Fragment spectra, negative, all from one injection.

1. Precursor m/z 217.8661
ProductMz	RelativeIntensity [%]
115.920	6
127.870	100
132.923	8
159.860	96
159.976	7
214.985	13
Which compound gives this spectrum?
Reads as inorganic or metal-containing ion. Eluted at 1116 s. Energy setting: 25.

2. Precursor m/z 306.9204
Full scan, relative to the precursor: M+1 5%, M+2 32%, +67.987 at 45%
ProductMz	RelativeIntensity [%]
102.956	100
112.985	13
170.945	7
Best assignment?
Reads as inorganic or metal-containing ion. Eluted at 1116 s. Energy setting: 25.

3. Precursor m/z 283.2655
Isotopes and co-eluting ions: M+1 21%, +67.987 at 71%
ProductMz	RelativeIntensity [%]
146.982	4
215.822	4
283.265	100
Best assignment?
The ion is C18H35O2-. A better scan would help confirm this. Eluted at 1117 s. Energy setting: 25.

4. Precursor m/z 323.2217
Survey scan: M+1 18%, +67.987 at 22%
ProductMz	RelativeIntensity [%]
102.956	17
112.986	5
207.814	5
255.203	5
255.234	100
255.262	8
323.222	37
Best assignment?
Tentatively Palmitic acid, CCCCCCCCCCCCCCCC(=O)O or a related isomer (C16H32O2, [M-H+HCOONa]-). Another ion of the same compound would help confirm this. Eluted at 1117 s. Energy setting: 25.
Peak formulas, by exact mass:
- 112.986: C2H2NaO4-
- 255.234: C16H31O2- (CHNaO2 lost)
- 323.222: precursor

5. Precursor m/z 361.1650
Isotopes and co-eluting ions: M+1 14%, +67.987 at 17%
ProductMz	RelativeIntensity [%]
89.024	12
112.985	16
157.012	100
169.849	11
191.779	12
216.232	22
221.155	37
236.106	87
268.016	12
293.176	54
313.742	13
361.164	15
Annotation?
C18H26NaO6-; most likely C17H26O4 as [M-H+HCOONa]-. No structure assigned. Another ion of the same compound would help confirm this. Eluted at 1117 s. Energy setting: 25.
Peak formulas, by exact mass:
- 157.012: C4H6NaO5-
- 221.155: C14H21O2- (C4H5NaO4 lost)
- 236.106: C13H16O4-•
- 293.176: C17H25O4- (CHNaO2 lost)
- 361.164: precursor

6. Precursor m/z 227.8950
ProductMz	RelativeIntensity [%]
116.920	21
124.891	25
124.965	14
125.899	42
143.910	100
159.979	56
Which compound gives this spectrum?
Reads as inorganic or metal-containing ion. Eluted at 1117 s. Energy setting: 25.

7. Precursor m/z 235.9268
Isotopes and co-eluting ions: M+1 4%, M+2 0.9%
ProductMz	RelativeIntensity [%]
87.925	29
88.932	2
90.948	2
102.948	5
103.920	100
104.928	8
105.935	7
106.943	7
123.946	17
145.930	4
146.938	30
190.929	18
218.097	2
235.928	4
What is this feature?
Reads as inorganic or metal-containing ion. Eluted at 1117 s. Energy setting: 25.

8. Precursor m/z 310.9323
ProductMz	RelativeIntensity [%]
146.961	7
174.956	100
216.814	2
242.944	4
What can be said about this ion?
Reads as inorganic or metal-containing ion. The spectrum may be mixed. Eluted at 1118 s. Energy setting: 25.

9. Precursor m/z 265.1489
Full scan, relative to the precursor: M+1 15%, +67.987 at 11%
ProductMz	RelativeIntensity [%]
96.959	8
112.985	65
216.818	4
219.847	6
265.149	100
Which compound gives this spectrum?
Ion formula probably C12H25O4S-. Eluted at 1118 s. Energy setting: 25.

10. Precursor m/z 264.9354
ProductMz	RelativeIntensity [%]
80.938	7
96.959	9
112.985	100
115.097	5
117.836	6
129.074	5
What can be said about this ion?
Reads as inorganic or metal-containing ion. The spectrum may be mixed. Eluted at 1118 s. Energy setting: 25.

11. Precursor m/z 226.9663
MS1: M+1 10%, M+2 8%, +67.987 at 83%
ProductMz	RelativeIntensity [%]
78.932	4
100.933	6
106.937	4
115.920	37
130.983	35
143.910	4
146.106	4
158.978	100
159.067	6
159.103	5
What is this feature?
Reads as inorganic or metal-containing ion. Eluted at 1118 s. Energy setting: 25.

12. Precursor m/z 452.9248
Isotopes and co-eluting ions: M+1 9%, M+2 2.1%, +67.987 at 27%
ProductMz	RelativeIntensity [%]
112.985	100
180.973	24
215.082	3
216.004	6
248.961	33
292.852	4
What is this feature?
Reads as inorganic or metal-containing ion. Eluted at 1118 s. Energy setting: 25.

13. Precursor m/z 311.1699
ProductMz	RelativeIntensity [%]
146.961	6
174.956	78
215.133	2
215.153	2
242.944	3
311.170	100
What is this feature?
Ion formula probably C17H27O3S-. The call may need more than this one scan. The spectrum may be mixed. Eluted at 1119 s. Energy setting: 25.

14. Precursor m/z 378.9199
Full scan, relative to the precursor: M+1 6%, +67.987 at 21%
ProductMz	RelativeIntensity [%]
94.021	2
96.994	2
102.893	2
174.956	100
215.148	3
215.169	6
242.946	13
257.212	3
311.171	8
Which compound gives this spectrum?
Reads as inorganic or metal-containing ion. A better scan would help confirm this. Eluted at 1119 s. Energy setting: 25.

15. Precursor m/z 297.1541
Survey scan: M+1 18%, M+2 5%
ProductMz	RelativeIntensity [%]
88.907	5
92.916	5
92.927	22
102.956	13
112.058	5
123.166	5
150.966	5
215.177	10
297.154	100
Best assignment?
Reads as inorganic or metal-containing ion. A better scan would help confirm this. Eluted at 1119 s. Energy setting: 25.

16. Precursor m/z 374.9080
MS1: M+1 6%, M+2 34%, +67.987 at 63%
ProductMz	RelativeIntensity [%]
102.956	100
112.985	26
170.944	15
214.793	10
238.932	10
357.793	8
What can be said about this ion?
Probably not a sample metabolite as such: salt cluster ion, C5H5O10ClNa5-. Eluted at 1119 s. Energy setting: 25.

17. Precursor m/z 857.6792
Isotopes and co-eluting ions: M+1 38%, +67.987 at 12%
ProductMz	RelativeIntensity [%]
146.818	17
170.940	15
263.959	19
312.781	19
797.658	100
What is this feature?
Probably SM 41:2;O2, C46H91N2O6P, as [M+CH3COO]-. Eluted at 1119 s. Energy setting: 25.
Peak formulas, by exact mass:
- 797.658: C46H90N2O6P- (C2H4O2 lost)

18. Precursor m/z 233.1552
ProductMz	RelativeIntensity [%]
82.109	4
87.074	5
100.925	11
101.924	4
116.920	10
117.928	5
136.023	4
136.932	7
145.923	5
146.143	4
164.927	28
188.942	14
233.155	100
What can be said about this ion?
Reads as inorganic or metal-containing ion. A better scan would help confirm this. The spectrum may be mixed. Eluted at 1119 s. Energy setting: 25.

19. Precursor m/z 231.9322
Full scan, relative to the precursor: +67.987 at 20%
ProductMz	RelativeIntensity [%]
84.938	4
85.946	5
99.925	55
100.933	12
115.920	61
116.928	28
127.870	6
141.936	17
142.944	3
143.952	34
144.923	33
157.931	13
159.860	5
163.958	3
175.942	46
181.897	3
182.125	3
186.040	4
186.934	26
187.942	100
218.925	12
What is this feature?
Reads as inorganic or metal-containing ion. Eluted at 1120 s. Energy setting: 25.

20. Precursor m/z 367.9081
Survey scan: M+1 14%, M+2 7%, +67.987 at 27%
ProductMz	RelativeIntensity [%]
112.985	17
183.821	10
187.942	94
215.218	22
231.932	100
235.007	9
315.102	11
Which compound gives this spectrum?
Reads as inorganic or metal-containing ion. Eluted at 1120 s. Energy setting: 25.

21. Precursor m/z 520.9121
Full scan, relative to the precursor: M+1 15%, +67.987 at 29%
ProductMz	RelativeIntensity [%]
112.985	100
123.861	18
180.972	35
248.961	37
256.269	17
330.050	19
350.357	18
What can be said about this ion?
Reads as inorganic or metal-containing ion. Eluted at 1120 s. Energy setting: 25.

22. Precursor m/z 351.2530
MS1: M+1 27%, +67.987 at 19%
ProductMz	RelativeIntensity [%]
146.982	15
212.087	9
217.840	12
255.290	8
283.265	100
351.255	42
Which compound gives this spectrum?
Ion formula probably C19H36NaO4-. Another ion of the same compound would help confirm this. Eluted at 1120 s. Energy setting: 25.
Peak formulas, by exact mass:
- 283.265: C18H35O2- (CHNaO2 lost)
- 351.255: precursor

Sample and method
Sample origin: Homo sapiens
Instrument: ABI Sciex 6600 TripleTOF
Study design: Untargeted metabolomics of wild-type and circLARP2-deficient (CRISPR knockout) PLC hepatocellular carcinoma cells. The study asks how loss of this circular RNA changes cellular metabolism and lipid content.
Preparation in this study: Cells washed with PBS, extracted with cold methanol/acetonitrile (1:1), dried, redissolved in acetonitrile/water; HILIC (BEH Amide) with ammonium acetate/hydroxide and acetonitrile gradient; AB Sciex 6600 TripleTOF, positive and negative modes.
This injection: material: Cultured cells; genotype: wild type; strain: PLC/PRF/5 (PLC) hepatocellular carcinoma cell line; chromatography: HILIC; ACQUITY UPLC BEH Amide (100 x 2.1mm,1.7um)
Study: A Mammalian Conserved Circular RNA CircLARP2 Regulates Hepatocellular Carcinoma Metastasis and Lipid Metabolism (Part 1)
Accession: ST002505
